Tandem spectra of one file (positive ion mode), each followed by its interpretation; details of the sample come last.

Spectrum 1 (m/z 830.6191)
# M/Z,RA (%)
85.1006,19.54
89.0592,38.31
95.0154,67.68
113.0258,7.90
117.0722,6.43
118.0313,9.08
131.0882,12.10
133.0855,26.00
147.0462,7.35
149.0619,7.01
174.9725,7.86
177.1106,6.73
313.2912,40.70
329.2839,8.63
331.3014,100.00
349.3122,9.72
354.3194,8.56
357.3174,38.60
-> Ion formula C42H88NO14+; adduct and structure open. This scan alone may not settle the call. Retention 662 s.

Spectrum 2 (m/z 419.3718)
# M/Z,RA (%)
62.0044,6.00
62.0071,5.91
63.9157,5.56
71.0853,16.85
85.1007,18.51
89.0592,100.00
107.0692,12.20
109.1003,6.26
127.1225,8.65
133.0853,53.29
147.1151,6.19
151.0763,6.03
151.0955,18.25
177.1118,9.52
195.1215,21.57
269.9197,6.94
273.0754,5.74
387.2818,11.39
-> Likely 2-[2-[2-(2-hexadecoxyethoxy)ethoxy]ethoxy]ethanol, CCCCCCCCCCCCCCCCOCCOCCOCCOCCO or a close isomer (C24H50O5, [M+H]+). Likely class: Organooxygen compounds. Confidence 0.73. Retention 670 s.
Assigned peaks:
- 71.0853 C5H11+
- 85.1007 C6H13+
- 107.0692 C4H11O3+
- 109.1003 C8H13+
- 151.0955 C6H15O4+
- 195.1215 C8H19O5+
Structure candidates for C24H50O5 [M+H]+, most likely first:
- 2-[2-[2-(2-hexadecoxyethoxy)ethoxy]ethoxy]ethanol, CCCCCCCCCCCCCCCCOCCOCCOCCOCCO, p=0.73
- not listed, p=0.27

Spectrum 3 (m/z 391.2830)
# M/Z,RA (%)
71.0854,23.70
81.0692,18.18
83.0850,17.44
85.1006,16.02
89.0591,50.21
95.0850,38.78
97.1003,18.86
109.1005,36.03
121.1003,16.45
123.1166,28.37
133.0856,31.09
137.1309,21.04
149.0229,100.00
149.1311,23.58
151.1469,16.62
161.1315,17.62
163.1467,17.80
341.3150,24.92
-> Ion formula probably C24H39O4+. Confidence 0.88. Retention 673 s.
Assigned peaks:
- 71.0854 C5H11+
- 81.0692 C6H9+
- 83.0850 C6H11+
- 85.1006 C6H13+
- 95.0850 C7H11+
- 97.1003 C7H13+
- 109.1005 C8H13+
- 121.1003 C9H13+
- 123.1166 C9H15+
- 149.0229 C8H5O3+
- 149.1311 C11H17+
- 151.1469 C11H19+
- 161.1315 C12H17+
- 163.1467 C12H19+

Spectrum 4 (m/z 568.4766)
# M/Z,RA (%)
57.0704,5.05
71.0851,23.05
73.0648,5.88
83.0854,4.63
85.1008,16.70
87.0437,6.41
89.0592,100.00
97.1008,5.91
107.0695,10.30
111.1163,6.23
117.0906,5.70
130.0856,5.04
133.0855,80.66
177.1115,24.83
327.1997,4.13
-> Tentatively CCCCCCCCCCCCCCCCOCCOCCOCCOCCOCCOCCOCCO or a related isomer (C30H62O8, [M+NH4]+). Likely class: Organooxygen compounds. Confidence 0.65. Retention 668 s.
Assigned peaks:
- 57.0704 C4H9+
- 71.0851 C5H11+
- 73.0648 C4H9O+
- 83.0854 C6H11+
- 85.1008 C6H13+
- 87.0437 C4H7O2+
- 97.1008 C7H13+
- 107.0695 C4H11O3+
- 111.1163 C8H15+
- 117.0906 C6H13O2+
- 327.1997 C14H31O8+
Structure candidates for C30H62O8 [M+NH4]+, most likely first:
- CCCCCCCCCCCCCCCCOCCOCCOCCOCCOCCOCCOCCO, p=0.65
- not listed, p=0.35

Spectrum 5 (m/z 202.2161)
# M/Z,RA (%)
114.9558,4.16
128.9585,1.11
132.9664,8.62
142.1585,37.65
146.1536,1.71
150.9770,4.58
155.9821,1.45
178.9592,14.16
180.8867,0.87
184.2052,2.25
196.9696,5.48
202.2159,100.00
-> Likely formula C12H27NO ([M+H]+, ion C12H28NO+). Confidence 0.86. Retention 837 s.
Assigned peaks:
- 142.1585 C9H20N+ (loss of C3H8O)
- 146.1536 C8H20NO+ (loss of C4H8)
- 184.2052 C12H26N+ (loss of H2O)
- 202.2159 C12H28NO+ precursor

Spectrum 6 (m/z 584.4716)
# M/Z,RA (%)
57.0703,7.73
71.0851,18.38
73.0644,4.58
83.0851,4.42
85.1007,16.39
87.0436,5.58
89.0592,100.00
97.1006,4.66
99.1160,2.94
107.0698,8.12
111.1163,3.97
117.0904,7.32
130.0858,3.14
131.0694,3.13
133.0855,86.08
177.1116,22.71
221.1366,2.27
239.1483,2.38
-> Tentatively CCCCCCCCCCCCCCOCCOCCOCCOCCOCCOCCOCCOCCO or a related isomer (C30H62O9, [M+NH4]+). Likely class: Organooxygen compounds. Confidence 0.56. Retention 710 s.
Assigned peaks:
- 57.0703 C4H9+
- 71.0851 C5H11+
- 73.0644 C4H9O+
- 83.0851 C6H11+
- 85.1007 C6H13+
- 87.0436 C4H7O2+
- 89.0592 C4H9O2+
- 97.1006 C7H13+
- 107.0698 C4H11O3+
- 117.0904 C6H13O2+
- 133.0855 C6H13O3+
- 177.1116 C8H17O4+
Structure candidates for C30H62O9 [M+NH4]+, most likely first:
- CCCCCCCCCCCCCCOCCOCCOCCOCCOCCOCCOCCOCCO, p=0.56
- not listed, p=0.44

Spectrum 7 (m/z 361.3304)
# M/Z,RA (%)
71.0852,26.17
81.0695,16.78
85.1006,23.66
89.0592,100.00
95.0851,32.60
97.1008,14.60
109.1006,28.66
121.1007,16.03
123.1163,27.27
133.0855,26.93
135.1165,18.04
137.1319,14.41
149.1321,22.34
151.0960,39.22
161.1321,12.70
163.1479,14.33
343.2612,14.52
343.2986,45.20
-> Likely formula C21H44O4 ([M+H]+, ion C21H45O4+). This scan alone may not settle the call. Confidence 0.85. Retention 658 s.
Assigned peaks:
- 71.0852 C5H11+
- 81.0695 C6H9+
- 85.1006 C6H13+
- 95.0851 C7H11+
- 97.1008 C7H13+
- 109.1006 C8H13+
- 121.1007 C9H13+
- 123.1163 C9H15+
- 135.1165 C10H15+
- 137.1319 C10H17+
- 149.1321 C11H17+
- 151.0960 C6H15O4+
- 161.1321 C12H17+
- 163.1479 C12H19+
Structure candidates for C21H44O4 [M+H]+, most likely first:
- 2-[2-(2-pentadecoxyethoxy)ethoxy]ethanol, CCCCCCCCCCCCCCCOCCOCCOCCO, p=0.31
- 1-[2-[2-(2-pentoxyethoxy)ethoxy]ethoxy]decane, CCCCCCCCCCOCCOCCOCCOCCCCC, p=0.03
- 1-[2-[2-(2-heptoxyethoxy)ethoxy]ethoxy]octane, CCCCCCCCOCCOCCOCCOCCCCCCC, p=0.03
- not listed, p=0.63

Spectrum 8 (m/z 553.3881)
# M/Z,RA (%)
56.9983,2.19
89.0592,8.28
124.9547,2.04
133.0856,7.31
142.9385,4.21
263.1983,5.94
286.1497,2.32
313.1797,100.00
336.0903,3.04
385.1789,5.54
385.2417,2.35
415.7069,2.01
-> Ion formula probably C30H58NaO5S+. This scan alone may not settle the call. Confidence 0.69. Retention 736 s.
Assigned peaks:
- 313.1797 C15H30NaO3S+
Structure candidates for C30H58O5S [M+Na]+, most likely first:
- Didodecyl 3,3'-sulphinylbispropionate, CCCCCCCCCCCCOC(=O)CC[S+]([O-])CCC(=O)OCCCCCCCCCCCC, p=0.24
- not listed, p=0.76

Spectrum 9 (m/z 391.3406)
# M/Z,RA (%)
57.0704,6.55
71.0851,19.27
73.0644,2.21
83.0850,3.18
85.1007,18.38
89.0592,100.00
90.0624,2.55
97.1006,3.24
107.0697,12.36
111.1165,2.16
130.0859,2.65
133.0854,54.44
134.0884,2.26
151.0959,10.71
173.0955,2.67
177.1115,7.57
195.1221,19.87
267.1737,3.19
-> Tentatively 2-[2-[2-(2-tetradecoxyethoxy)ethoxy]ethoxy]ethanol, CCCCCCCCCCCCCCOCCOCCOCCOCCO or a related isomer (C22H46O5, [M+H]+). Likely class: Organooxygen compounds. Confidence 0.63. Retention 700 s.
Assigned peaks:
- 57.0704 C4H9+
- 71.0851 C5H11+
- 85.1007 C6H13+
- 107.0697 C4H11O3+
- 151.0959 C6H15O4+
- 195.1221 C8H19O5+
Structure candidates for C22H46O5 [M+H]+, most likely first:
- 2-[2-[2-(2-tetradecoxyethoxy)ethoxy]ethoxy]ethanol, CCCCCCCCCCCCCCOCCOCCOCCOCCO, p=0.63
- not listed, p=0.37

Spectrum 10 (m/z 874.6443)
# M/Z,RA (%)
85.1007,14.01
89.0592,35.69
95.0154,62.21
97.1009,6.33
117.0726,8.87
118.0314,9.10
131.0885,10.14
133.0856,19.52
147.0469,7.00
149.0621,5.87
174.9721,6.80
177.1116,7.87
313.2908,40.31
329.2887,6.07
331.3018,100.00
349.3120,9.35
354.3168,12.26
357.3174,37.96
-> Ion formula probably C44H92NO15+. This scan alone may not settle the call. Retention 676 s.

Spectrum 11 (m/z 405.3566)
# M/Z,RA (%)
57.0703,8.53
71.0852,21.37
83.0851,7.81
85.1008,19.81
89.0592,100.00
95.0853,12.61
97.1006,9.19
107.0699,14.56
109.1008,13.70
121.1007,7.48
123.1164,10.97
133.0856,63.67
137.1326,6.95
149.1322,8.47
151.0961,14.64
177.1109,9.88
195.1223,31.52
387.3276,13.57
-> Tentatively 2-[2-[2-(2-pentadecoxyethoxy)ethoxy]ethoxy]ethanol, CCCCCCCCCCCCCCCOCCOCCOCCOCCO or a related isomer (C23H48O5, [M+H]+). Likely class: Organooxygen compounds. Confidence 0.64. Retention 658 s.
Assigned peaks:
- 57.0703 C4H9+
- 71.0852 C5H11+
- 83.0851 C6H11+
- 85.1008 C6H13+
- 95.0853 C7H11+
- 97.1006 C7H13+
- 107.0699 C4H11O3+
- 109.1008 C8H13+
- 121.1007 C9H13+
- 123.1164 C9H15+
- 137.1326 C10H17+
- 149.1322 C11H17+
- 151.0961 C6H15O4+
- 195.1223 C8H19O5+
Structure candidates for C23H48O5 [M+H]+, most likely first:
- 2-[2-[2-(2-pentadecoxyethoxy)ethoxy]ethoxy]ethanol, CCCCCCCCCCCCCCCOCCOCCOCCOCCO, p=0.64
- not listed, p=0.36

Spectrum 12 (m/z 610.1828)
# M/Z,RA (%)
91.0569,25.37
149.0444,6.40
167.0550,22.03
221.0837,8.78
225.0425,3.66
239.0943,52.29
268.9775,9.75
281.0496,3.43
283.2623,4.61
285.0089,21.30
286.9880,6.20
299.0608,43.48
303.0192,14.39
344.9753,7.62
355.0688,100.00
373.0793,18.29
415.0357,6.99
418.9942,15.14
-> Reads as siloxane background ion. Confidence 0.95. Retention 818 s.

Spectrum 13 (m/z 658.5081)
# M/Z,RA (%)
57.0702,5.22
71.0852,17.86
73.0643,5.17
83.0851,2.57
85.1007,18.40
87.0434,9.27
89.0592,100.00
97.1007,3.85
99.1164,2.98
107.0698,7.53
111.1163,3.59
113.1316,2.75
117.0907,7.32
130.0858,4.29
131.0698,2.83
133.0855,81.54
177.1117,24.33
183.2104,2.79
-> Likely formula C33H68O11 ([M+NH4]+, ion C33H72NO11+). Likely class: Organooxygen compounds. Confidence 0.74. Retention 687 s.
Assigned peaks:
- 57.0702 C4H9+
- 71.0852 C5H11+
- 73.0643 C4H9O+
- 85.1007 C6H13+
- 87.0434 C4H7O2+
- 89.0592 C4H9O2+
- 107.0698 C4H11O3+
- 117.0907 C6H13O2+
- 133.0855 C6H13O3+
- 177.1117 C8H17O4+
Structure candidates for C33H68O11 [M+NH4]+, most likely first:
- C13-Alcohol-10-ethoxylate, CCCCCCCCCCCCCOCCOCCOCCOCCOCCOCCOCCOCCOCCOCCO, p=0.11
- CCCCCCCCCCCC(C)OCCOCCOCCOCCOCCOCCOCCOCCOCCOCCO, p=0.11
- CC(C)CCCCCCCCCCOCCOCCOCCOCCOCCOCCOCCOCCOCCOCCO, p=0.05
- not listed, p=0.73

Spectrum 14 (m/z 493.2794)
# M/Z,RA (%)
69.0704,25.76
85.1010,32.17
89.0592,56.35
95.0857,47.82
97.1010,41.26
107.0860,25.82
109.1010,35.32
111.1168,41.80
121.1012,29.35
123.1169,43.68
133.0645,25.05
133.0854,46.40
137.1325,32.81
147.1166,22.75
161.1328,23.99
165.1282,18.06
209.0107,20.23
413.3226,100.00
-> Likely formula C22H46O8S ([M+Na]+, ion C22H46NaO8S+). This scan alone may not settle the call. Confidence 0.87. Retention 692 s.
Assigned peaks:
- 69.0704 C5H9+
- 85.1010 C6H13+
- 89.0592 C4H9O2+
- 95.0857 C7H11+
- 97.1010 C7H13+
- 107.0860 C8H11+
- 109.1010 C8H13+
- 111.1168 C8H15+
- 121.1012 C9H13+
- 123.1169 C9H15+
- 133.0645 C9H9O+
- 133.0854 C6H13O3+
- 137.1325 C10H17+
- 147.1166 C11H15+
- 161.1328 C12H17+
- 209.0107 C6H9O6S+
- 413.3226 C22H46NaO5+ (loss of SO3)

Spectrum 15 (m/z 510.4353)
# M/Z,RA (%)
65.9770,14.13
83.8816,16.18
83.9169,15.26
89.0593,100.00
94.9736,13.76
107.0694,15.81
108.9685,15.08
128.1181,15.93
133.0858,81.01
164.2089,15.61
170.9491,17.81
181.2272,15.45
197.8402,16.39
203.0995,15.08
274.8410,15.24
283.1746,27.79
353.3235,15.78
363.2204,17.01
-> Likely formula C27H56O7 ([M+NH4]+, ion C27H60NO7+). Likely class: Organooxygen compounds. This scan alone may not settle the call. Confidence 0.93. Retention 655 s.
Assigned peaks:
- 107.0694 C4H11O3+
- 283.1746 C12H27O7+
Structure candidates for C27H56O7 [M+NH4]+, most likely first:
- CCCCCCCCCCCCCCCOCCOCCOCCOCCOCCOCCO, p=0.45
- not listed, p=0.55

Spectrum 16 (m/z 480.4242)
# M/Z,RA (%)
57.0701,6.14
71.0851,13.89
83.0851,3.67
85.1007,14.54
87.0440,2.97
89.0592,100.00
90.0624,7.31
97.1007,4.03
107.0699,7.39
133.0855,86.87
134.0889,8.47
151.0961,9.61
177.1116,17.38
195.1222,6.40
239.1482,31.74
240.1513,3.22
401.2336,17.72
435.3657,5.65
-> Tentatively 2-[2-[2-[2-(2-hexadecoxyethoxy)ethoxy]ethoxy]ethoxy]ethanol, CCCCCCCCCCCCCCCCOCCOCCOCCOCCOCCO or a related isomer (C26H54O6, [M+NH4]+). Confidence 0.56. Retention 701 s.
Assigned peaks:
- 57.0701 C4H9+
- 71.0851 C5H11+
- 85.1007 C6H13+
- 97.1007 C7H13+
- 107.0699 C4H11O3+
- 151.0961 C6H15O4+
- 195.1222 C8H19O5+
- 239.1482 C10H23O6+
- 435.3657 C24H51O6+ (loss of C2H7N)
Structure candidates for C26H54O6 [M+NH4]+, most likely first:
- 2-[2-[2-[2-(2-hexadecoxyethoxy)ethoxy]ethoxy]ethoxy]ethanol, CCCCCCCCCCCCCCCCOCCOCCOCCOCCOCCO, p=0.56
- not listed, p=0.44

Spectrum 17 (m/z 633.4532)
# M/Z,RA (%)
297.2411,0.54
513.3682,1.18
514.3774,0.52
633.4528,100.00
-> Ion formula probably C32H66NaO10+. This ion alone may not settle the call. Retention 731 s.

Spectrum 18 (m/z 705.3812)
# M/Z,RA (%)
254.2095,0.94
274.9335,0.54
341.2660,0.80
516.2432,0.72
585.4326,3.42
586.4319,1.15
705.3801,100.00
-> Ion formula probably C36H58NaO12+. This scan alone may not settle the call. Retention 721 s.

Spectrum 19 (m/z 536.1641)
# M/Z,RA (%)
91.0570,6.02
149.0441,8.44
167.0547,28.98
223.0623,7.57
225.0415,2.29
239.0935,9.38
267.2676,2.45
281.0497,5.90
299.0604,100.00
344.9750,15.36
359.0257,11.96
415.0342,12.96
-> Reads as siloxane background ion. Confidence 0.95. Retention 759 s.

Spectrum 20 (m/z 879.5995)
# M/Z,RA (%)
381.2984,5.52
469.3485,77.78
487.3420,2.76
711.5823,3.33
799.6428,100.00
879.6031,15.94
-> Ion formula probably C44H88NaO15+. This ion alone may not settle the call. Some main peaks are unassigned, so the spectrum may be mixed. Retention 677 s.

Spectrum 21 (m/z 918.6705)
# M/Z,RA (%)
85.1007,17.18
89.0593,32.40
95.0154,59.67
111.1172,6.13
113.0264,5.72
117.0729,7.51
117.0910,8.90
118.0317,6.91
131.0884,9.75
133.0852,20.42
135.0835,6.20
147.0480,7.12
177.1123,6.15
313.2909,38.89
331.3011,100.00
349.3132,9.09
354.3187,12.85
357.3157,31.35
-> Ion formula probably C46H96NO16+. The call may need more than this one scan. Retention 680 s.

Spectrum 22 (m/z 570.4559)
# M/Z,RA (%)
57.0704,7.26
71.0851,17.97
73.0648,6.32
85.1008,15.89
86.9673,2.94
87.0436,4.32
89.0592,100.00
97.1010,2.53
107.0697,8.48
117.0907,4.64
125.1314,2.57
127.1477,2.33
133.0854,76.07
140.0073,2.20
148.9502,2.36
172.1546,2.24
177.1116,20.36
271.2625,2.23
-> Tentatively CCCCCCCCCCCCCOCCOCCOCCOCCOCCOCCOCCOCCO or a related isomer (C29H60O9, [M+NH4]+). Likely class: Organooxygen compounds. Confidence 0.52. Retention 680 s.
Assigned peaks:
- 57.0704 C4H9+
- 71.0851 C5H11+
- 73.0648 C4H9O+
- 85.1008 C6H13+
- 87.0436 C4H7O2+
- 89.0592 C4H9O2+
- 107.0697 C4H11O3+
- 117.0907 C6H13O2+
- 133.0854 C6H13O3+
- 177.1116 C8H17O4+
Structure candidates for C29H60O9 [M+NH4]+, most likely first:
- CCCCCCCCCCCCCOCCOCCOCCOCCOCCOCCOCCOCCO, p=0.26
- CC(C)CCCCCCCCCCOCCOCCOCCOCCOCCOCCOCCOCCO, p=0.10
- not listed, p=0.64

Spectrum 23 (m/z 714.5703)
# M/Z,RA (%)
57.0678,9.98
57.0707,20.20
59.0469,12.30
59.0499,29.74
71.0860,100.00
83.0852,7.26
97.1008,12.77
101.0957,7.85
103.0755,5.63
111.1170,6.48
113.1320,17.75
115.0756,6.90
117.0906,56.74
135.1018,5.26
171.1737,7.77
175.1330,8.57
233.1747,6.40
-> Ion formula probably C37H80NO11+. Confidence 0.68. Retention 662 s.
Assigned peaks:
- 59.0499 C3H7O+
- 71.0860 C5H11+
- 83.0852 C6H11+
- 97.1008 C7H13+
- 101.0957 C6H13O+
- 103.0755 C5H11O2+
- 111.1170 C8H15+
- 113.1320 C8H17+
- 115.0756 C6H11O2+
- 117.0906 C6H13O2+
- 135.1018 C6H15O3+
- 171.1737 C11H23O+
- 175.1330 C9H19O3+
- 233.1747 C12H25O4+

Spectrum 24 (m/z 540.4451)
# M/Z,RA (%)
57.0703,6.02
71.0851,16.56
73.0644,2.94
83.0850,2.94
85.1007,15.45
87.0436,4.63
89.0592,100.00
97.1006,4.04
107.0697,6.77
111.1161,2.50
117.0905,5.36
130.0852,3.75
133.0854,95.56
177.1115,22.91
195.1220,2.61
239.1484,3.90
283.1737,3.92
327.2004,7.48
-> Tentatively CCCCCCCCCCCCCCOCCOCCOCCOCCOCCOCCOCCO or a related isomer (C28H58O8, [M+NH4]+). Likely class: Organooxygen compounds. Confidence 0.52. Retention 701 s.
Assigned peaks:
- 57.0703 C4H9+
- 71.0851 C5H11+
- 85.1007 C6H13+
- 87.0436 C4H7O2+
- 97.1006 C7H13+
- 107.0697 C4H11O3+
- 117.0905 C6H13O2+
- 327.2004 C14H31O8+
Structure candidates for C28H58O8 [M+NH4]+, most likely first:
- CCCCCCCCCCCCCCOCCOCCOCCOCCOCCOCCOCCO, p=0.33
- not listed, p=0.67

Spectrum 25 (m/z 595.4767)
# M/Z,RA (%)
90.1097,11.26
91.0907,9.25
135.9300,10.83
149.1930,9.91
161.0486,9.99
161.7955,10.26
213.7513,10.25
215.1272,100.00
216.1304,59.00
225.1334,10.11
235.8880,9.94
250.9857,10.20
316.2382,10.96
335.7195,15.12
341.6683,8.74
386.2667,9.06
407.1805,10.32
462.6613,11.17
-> Ion formula probably C32H67O9+. This scan alone may not settle the call. Retention 655 s.

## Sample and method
Source given for the study: environmental samples
Instrument: LTQ Orbitrap Elite
Preparation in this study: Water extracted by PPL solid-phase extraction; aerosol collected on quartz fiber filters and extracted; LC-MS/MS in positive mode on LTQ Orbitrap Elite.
This injection: material: aerosol; site: Imperial Beach; method: LC-MS/MS positive mode, LTQ Orbitrap Elite; setting: coastal air; latitude and longitude as deposited: 32.58 N, 117.13 W
Dataset: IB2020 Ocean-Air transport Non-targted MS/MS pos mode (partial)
